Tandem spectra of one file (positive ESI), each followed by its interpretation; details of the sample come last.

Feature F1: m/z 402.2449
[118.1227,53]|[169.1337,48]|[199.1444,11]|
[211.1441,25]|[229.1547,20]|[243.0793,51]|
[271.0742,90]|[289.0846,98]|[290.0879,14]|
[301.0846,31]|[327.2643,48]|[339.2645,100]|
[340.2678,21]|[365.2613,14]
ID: Small ions: 169.1337 C9H17N2O+, 118.1227 C6H16NO+. No formula scored well. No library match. Elutes at 320 s.

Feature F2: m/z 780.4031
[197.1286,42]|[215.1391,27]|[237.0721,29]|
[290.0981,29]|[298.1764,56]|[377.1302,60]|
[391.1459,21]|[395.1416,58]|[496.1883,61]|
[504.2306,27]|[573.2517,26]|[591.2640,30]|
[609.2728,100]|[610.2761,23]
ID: No formula scored well. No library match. Elutes at 145 s.

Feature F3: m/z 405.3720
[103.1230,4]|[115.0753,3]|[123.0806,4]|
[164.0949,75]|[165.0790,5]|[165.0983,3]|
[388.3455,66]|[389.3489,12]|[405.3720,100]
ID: Precursor loses NH3 to 388.3455. Small ions: 123.0806 C8H11O+, 103.1230 C5H15N2+. No formula scored well. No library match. Elutes at 424 s.

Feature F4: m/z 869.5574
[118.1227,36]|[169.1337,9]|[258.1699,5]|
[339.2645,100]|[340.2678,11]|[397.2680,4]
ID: Small ions: 169.1337 C9H17N2O+, 118.1227 C6H16NO+. No formula scored well. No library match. Elutes at 322 s.

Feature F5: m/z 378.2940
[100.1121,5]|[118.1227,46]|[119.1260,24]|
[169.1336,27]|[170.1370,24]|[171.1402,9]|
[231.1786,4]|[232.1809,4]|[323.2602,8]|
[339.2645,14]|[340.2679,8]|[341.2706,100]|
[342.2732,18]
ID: Small ions: 169.1336 C9H17N2O+, 118.1227 C6H16NO+. No formula scored well. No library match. Elutes at 322 s.

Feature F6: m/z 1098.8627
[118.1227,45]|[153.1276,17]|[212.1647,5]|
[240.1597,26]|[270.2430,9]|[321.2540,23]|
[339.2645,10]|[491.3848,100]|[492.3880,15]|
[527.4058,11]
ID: Small ions: 153.1276 C10H17O+, 118.1227 C6H16NO+. No formula scored well. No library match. Elutes at 490 s.

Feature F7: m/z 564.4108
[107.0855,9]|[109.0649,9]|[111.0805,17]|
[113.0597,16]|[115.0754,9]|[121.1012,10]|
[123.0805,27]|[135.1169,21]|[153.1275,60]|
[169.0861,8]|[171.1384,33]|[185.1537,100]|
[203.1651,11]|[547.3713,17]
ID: Ion C29H58NO9+, likely [M+NH4]+ of C29H54O9; structure open. Elutes at 476 s.
Peak assignments: m/z 107.0855 C8H11+; m/z 109.0649 C7H9O+; m/z 111.0805 C7H11O+; m/z 113.0597 C6H9O2+; m/z 115.0754 C6H11O2+; m/z 121.1012 C9H13+; m/z 123.0805 C8H11O+; m/z 135.1169 C10H15+; m/z 153.1275 C10H17O+; m/z 169.0861 C9H13O3+; m/z 171.1384 C10H19O2+; m/z 185.1537 C11H21O2+; m/z 203.1651 C11H23O3+

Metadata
Organism or sample type: Variovorax sp. YR266
Acquired on: Q Exactive
This injection: medium: R2A; material: culture supernatant; extract: methanol-water (1:1); strain: Variovorax sp. YR266; method: C18 reverse phase, positive mode, Q Exactive
Study: Populus trees 153 microbial isolates
Tags: Populus tree, Plant-microbiome
Accession: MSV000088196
